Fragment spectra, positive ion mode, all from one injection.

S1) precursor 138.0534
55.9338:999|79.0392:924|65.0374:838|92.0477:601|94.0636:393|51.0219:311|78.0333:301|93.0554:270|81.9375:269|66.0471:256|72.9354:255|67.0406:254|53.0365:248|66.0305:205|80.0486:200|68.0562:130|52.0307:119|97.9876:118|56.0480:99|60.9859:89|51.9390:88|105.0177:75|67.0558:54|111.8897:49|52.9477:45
Ion formula C7H8NO2+; adduct and structure open. Retention time: 0.1 min.

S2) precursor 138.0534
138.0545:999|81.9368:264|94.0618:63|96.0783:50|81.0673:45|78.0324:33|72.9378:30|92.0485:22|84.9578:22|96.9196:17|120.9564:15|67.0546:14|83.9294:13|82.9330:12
Ion formula C7H8NO2+; adduct and structure open. This scan alone may not settle the call. Retention time: 0.1 min.

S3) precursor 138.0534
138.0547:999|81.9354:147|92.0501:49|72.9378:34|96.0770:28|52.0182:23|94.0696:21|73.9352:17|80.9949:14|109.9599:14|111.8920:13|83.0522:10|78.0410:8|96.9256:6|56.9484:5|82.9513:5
Ion formula C7H8NO2+; adduct and structure open. This scan alone may not settle the call. Retention time: 0.1 min.

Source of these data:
Source: Antarctic bacteria
Acquired on: Agilent QTOF
Sample: treatment: untreated control; medium: R2YE
Title: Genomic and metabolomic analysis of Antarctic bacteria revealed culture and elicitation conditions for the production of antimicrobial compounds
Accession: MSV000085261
